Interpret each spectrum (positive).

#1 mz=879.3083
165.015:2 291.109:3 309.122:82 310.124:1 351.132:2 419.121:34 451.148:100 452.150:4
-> Ion formula probably C44H48N4NaO14+. RT = 353 s

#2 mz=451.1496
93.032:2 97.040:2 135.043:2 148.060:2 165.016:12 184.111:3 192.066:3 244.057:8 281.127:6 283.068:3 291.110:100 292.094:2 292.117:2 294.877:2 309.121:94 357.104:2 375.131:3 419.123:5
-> Likely formula C22H24N2O7 ([M+Na]+, ion C22H24N2NaO7+). RT = 355 s.
Assigned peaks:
  165.016: C6H6NaO4+
  244.057: C11H11NNaO4+
  281.127: C17H17N2O2+

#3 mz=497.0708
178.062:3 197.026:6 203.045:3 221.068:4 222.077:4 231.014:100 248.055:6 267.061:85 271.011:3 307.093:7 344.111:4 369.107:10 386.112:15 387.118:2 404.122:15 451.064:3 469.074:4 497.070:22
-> Ion formula probably C20H21N2O9S2+. RT = 356 s.
Assigned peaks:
  197.026: C9H9O3S+
  231.014: C9H11O3S2+
  369.107: C19H17N2O6+
  386.112: C19H18N2O7+•
  404.122: C19H20N2O8+•
  497.070: C20H21N2O9S2+ precursor

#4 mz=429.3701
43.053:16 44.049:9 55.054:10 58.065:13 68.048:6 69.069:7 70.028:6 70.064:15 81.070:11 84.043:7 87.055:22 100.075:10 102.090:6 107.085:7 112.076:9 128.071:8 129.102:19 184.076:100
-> Tentative formulas, best first: C24H49N2O4+, score 0.58. Under C24H49N2O4+: fragments: 129.102 C6H13N2O+, 128.071 C6H10NO2+, 112.076 C6H10NO+, 107.085 C8H11+, 100.075 C5H10NO+, 87.055 C3H7N2O+, 84.043 C4H6NO+, 81.070 C6H9+, 70.064 C4H8N+, 70.028 C3H4NO+, 69.069 C5H9+, 58.065 C3H8N+, 55.054 C4H7+, 44.049 C2H6N+, 43.053 C3H7+. RT = 359 s

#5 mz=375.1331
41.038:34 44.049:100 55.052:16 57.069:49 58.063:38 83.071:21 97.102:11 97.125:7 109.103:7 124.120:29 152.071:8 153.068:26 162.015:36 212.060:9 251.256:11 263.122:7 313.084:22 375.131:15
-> Likely formula C20H20N2O4 ([M+Na]+, ion C20H20N2NaO4+). Another ion of the same compound would help confirm this. RT = 360 s.
Assigned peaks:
  41.038: C3H5+
  44.049: C2H6N+
  57.069: C4H9+
  162.015: C6H5NNaO3+
  313.084: C19H14NaO3+ (CH6N2O lost)
  375.131: C20H20N2NaO4+ precursor

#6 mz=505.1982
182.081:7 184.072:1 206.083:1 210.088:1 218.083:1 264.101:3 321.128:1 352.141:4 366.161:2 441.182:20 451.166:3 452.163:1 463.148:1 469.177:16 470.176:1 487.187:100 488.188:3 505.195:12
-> Likely formula C28H28N2O7 ([M+H]+, ion C28H29N2O7+). RT = 361 s.
Assigned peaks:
  182.081: C9H12NO3+
  441.182: C27H25N2O4+ (CH2O2 + H2O lost)
  469.177: C28H25N2O5+ (2 H2O lost)
  487.187: C28H27N2O6+ (H2O lost)
  505.195: C28H29N2O7+ precursor

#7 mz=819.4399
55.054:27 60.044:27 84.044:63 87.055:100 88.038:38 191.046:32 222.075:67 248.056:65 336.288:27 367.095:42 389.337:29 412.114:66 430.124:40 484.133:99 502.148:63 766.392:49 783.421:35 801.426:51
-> By mass alone: 88.038 C3H6NO2+, 87.055 C3H7N2O+, 84.044 C4H6NO+, 60.044 C2H6NO+, 55.054 C4H7+. Possible markers: 84.044 (glutamate or glutamine fragment). RT = 363 s

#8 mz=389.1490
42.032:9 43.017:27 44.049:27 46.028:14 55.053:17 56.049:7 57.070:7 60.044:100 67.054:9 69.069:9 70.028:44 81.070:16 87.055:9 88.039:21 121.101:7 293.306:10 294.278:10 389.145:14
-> Likely formula C21H22N2O4 ([M+Na]+, ion C21H22N2NaO4+). Another ion of the same compound would help confirm this. RT = 379 s.
Assigned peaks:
  44.049: C2H6N+
  46.028: CH4NO+
  55.053: C4H7+
  56.049: C3H6N+
  57.070: C4H9+
  60.044: C2H6NO+
  67.054: C5H7+
  69.069: C5H9+
  70.028: C3H4NO+
  81.070: C6H9+
  87.055: C3H7N2O+
  88.039: C3H6NO2+
  121.101: C9H13+
  389.145: C21H22N2NaO4+ precursor

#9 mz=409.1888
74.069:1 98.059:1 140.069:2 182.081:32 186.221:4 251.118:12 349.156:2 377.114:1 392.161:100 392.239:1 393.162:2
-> Ion formula probably C22H25N4O4+. RT = 380 s.
Assigned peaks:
  182.081: C9H12NO3+
  251.118: C16H15N2O+
  392.161: C22H22N3O4+ (NH3 lost)

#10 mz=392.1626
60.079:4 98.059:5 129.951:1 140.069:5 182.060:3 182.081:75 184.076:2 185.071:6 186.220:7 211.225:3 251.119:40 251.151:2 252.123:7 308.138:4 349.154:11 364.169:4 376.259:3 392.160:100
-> Ion formula probably C22H22N3O4+. RT = 381 s.
Assigned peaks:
  98.059: C5H8NO+
  140.069: C7H10NO2+
  182.081: C9H12NO3+
  185.071: C11H9N2O+
  308.138: C18H18N3O2+ (C4H4O2 lost)
  349.154: C21H21N2O3+ (HNCO lost)
  392.160: C22H22N3O4+ precursor

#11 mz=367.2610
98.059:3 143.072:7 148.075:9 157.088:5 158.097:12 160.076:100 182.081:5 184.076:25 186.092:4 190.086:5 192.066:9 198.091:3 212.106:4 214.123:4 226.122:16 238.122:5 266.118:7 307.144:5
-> Tentative formulas, best first: C20H35N2O4+, score 0.51. Top candidate: [M+H]+ of C20H34N2O4. Under C20H35N2O4+: peaks explained: 192.066 C10H10NO3+, 190.086 C11H12NO2+, 184.076 C12H10NO+, 182.081 C9H12NO3+, 160.076 C10H10NO+, 158.097 C11H12N+, 148.075 C9H10NO+. RT = 383 s

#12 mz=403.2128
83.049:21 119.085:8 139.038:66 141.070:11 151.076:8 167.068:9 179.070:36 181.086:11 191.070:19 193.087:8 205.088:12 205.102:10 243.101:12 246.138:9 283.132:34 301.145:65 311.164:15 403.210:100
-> [M+H]+ of C23H30O6; probably Citreoviridin, COc1cc(=O)oc(C=CC=CC=CC(C)=CC2(C)OC(C)C(C)(O)C2O)c1C or a near isomer. RT = 383 s.
Assigned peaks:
  83.049: C5H7O+
  119.085: C9H11+
  139.038: C7H7O3+
  141.070: C11H9+
  151.076: C9H11O2+
  179.070: C10H11O3+
  181.086: C10H13O3+
  191.070: C11H11O3+
  205.102: C16H13+
  243.101: C15H15O3+
  283.132: C18H19O3+
  311.164: C20H23O3+ (C3H8O3 lost)
  403.210: C23H31O6+ precursor
Chance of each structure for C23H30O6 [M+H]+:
  Citreoviridin, COc1cc(=O)oc(C=CC=CC=CC(C)=CC2(C)OC(C)C(C)(O)C2O)c1C (0.26)
  something else (0.74)

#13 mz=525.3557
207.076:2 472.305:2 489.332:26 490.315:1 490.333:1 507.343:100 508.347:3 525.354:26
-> Ion formula probably C28H49N2O7+. RT = 389 s.
Assigned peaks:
  489.332: C28H45N2O5+ (2 H2O lost)
  507.343: C28H47N2O6+ (H2O lost)
  525.354: C28H49N2O7+ precursor

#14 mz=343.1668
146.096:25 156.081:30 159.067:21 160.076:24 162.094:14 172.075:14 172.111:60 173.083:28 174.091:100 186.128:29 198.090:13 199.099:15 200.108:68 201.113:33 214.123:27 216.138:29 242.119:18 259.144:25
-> Likely formula C19H22N2O4 ([M+H]+, ion C19H23N2O4+). RT = 392 s.
Assigned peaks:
  146.096: C10H12N+
  156.081: C11H10N+
  159.067: C10H9NO+•
  160.076: C10H10NO+
  172.075: C11H10NO+
  172.111: C12H14N+
  173.083: C11H11NO+•
  174.091: C11H12NO+
  186.128: C13H16N+
  198.090: C13H12NO+
  199.099: C13H13NO+•
  216.138: C14H18NO+
  259.144: C15H19N2O2+ (C4H4O2 lost)
Chance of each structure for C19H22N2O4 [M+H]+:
  Asperorydine I, CNc1cccc2c1C(=O)C1C(=O)N(C(=O)CC(C)=O)C(C)(C)C1C2 (0.44)
  something else (0.56)

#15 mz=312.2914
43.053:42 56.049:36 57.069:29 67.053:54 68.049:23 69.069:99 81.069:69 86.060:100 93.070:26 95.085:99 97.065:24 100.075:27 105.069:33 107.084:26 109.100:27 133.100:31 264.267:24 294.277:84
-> A weak lead: SPB 19:2;O2, C19H37NO2, [M+H]+. RT = 401 s.
Assigned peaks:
  43.053: C3H7+
  56.049: C3H6N+
  57.069: C4H9+
  67.053: C5H7+
  68.049: C4H6N+
  69.069: C5H9+
  81.069: C6H9+
  86.060: C4H8NO+
  93.070: C7H9+
  95.085: C7H11+
  97.065: C6H9O+
  100.075: C5H10NO+
  105.069: C8H9+
  109.100: C8H13+
  264.267: C18H34N+ (CH4O2 lost)
  294.277: C19H36NO+ (H2O lost)

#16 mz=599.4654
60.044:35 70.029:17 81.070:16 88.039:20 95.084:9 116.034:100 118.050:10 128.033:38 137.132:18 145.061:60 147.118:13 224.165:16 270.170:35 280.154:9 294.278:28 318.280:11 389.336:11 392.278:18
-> By mass alone: 137.132 C10H17+, 128.033 C5H6NO3+, 118.050 C4H8NO3+, 116.034 C4H6NO3+, 95.084 C7H11+, 88.039 C3H6NO2+, 81.070 C6H9+, 70.029 C3H4NO+, 60.044 C2H6NO+. RT = 403 s

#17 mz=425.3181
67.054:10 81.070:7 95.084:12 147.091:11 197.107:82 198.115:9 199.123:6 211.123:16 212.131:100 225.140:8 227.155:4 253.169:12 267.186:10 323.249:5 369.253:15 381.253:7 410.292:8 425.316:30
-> Likely formula C27H40N2O2 ([M+H]+, ion C27H41N2O2+). RT = 407 s.
Assigned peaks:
  67.054: C5H7+
  81.070: C6H9+
  95.084: C7H11+
  147.091: C9H11N2+
  197.107: C13H13N2+
  199.123: C13H15N2+
  211.123: C14H15N2+
  212.131: C14H16N2+•
  227.155: C15H19N2+
  253.169: C17H21N2+
  267.186: C18H23N2+
  323.249: C22H31N2+
  369.253: C23H33N2O2+ (C4H8 lost)
  381.253: C24H33N2O2+ (C3H8 lost)
  425.316: C27H41N2O2+ precursor

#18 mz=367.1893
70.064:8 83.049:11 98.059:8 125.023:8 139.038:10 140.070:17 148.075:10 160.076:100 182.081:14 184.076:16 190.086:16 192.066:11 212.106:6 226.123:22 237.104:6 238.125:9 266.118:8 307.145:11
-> By mass alone: 125.023 C6H5O3+, 70.064 C4H8N+. RT = 409 s

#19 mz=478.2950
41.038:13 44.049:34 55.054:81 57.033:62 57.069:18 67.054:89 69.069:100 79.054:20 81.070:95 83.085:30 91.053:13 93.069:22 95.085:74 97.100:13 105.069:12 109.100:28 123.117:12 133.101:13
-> Likely formula C23H44NO7P ([M+H]+, ion C23H45NO7P+). RT = 411 s.
Assigned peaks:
  41.038: C3H5+
  44.049: C2H6N+
  55.054: C4H7+
  57.033: C3H5O+
  57.069: C4H9+
  67.054: C5H7+
  69.069: C5H9+
  79.054: C6H7+
  81.070: C6H9+
  83.085: C6H11+
  91.053: C7H7+
  93.069: C7H9+
  95.085: C7H11+
  97.100: C7H13+
  105.069: C8H9+
  109.100: C8H13+
  123.117: C9H15+
  133.101: C10H13+

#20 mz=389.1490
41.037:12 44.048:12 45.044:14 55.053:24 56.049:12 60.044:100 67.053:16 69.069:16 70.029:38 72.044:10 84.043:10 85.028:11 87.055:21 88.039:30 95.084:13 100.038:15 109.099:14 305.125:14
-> Likely formula C21H22N2O4 ([M+Na]+, ion C21H22N2NaO4+). Another ion of the same compound would help confirm this. RT = 418 s.
Assigned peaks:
  55.053: C4H7+
  56.049: C3H6N+
  60.044: C2H6NO+
  67.053: C5H7+
  69.069: C5H9+
  70.029: C3H4NO+
  72.044: C3H6NO+
  84.043: C4H6NO+
  85.028: C4H5O2+
  87.055: C3H7N2O+
  88.039: C3H6NO2+
  305.125: C17H18N2NaO2+ (C4H4O2 lost)

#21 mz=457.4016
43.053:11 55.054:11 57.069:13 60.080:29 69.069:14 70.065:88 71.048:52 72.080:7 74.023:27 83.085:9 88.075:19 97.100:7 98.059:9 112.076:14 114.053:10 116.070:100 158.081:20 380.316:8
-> Ion formula probably C26H53N2O4+. RT = 418 s.
Assigned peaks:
  43.053: C3H7+
  55.054: C4H7+
  57.069: C4H9+
  60.080: C3H10N+
  69.069: C5H9+
  70.065: C4H8N+
  71.048: C4H7O+
  72.080: C4H10N+
  74.023: C2H4NO2+
  83.085: C6H11+
  88.075: C4H10NO+
  97.100: C7H13+
  98.059: C5H8NO+
  112.076: C6H10NO+
  116.070: C5H10NO2+
  158.081: C7H12NO3+
  380.316: C23H42NO3+ (C3H11NO lost)

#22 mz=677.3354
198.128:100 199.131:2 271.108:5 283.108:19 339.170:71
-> Ion formula probably C40H45N4O6+. Another ion of the same compound would help confirm this. RT = 428 s.
Assigned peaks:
  198.128: C14H16N+
  271.108: C15H15N2O3+
  283.108: C16H15N2O3+
  339.170: C20H23N2O3+

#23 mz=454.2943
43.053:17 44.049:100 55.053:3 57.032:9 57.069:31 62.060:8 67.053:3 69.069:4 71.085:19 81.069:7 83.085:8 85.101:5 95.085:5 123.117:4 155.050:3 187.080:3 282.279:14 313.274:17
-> A weak lead: LPE 16:0, C21H44NO7P, [M+H]+. RT = 429 s.
Assigned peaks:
  43.053: C3H7+
  44.049: C2H6N+
  57.069: C4H9+
  62.060: C2H8NO+
  71.085: C5H11+
  81.069: C6H9+
  83.085: C6H11+
  85.101: C6H13+
  95.085: C7H11+
  282.279: C18H36NO+
  313.274: C19H37O3+

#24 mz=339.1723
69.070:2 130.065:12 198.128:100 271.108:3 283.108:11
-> Likely CC(=O)C1=C(O)C(Cc2c[nH]c3cccc(CC=C(C)C)c23)N=C1O (C20H22N2O3, [M+H]+). RT = 431 s.
Assigned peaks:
  130.065: C9H8N+ indolylmethyl (quinolinium)
  198.128: C14H16N+
  283.108: C16H15N2O3+ (C4H8 lost)
Chance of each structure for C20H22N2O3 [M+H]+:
  CC(=O)C1=C(O)C(Cc2c[nH]c3cccc(CC=C(C)C)c23)N=C1O (0.72)
  something else (0.28)

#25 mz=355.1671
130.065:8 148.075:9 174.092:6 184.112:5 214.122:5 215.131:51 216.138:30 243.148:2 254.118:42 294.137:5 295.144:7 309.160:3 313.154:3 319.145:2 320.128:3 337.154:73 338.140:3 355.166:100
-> Tentatively Asperorydine H, CNc1cccc2c1C(=O)C1C3C(O)=C(C(C)=O)C(=O)N3C(C)(C)C1C2 (C20H22N2O4, [M+H]+). RT = 438 s.
Assigned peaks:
  130.065: C9H8N+
  148.075: C9H10NO+
  174.092: C11H12NO+
  184.112: C13H14N+
  214.122: C14H16NO+
  215.131: C14H17NO+•
  216.138: C14H18NO+
  254.118: C16H16NO2+
  295.144: C18H19N2O2+ (C2H4O2 lost)
  309.160: C19H21N2O2+ (CH2O2 lost)
  313.154: C18H21N2O3+ (C2H2O lost)
  337.154: C20H21N2O3+ (H2O lost)
  355.166: C20H23N2O4+ precursor
Chance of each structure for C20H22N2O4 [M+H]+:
  Asperorydine H, CNc1cccc2c1C(=O)C1C3C(O)=C(C(C)=O)C(=O)N3C(C)(C)C1C2 (0.66)
  something else (0.34)

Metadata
Listed for the study as a whole: Aspergillus parvulus, Aspergillus christenseniae, Talaromyces islandicus, Penicillium cf. griseofulvum
MS platform: 6545 Q-TOF LC/MS
Study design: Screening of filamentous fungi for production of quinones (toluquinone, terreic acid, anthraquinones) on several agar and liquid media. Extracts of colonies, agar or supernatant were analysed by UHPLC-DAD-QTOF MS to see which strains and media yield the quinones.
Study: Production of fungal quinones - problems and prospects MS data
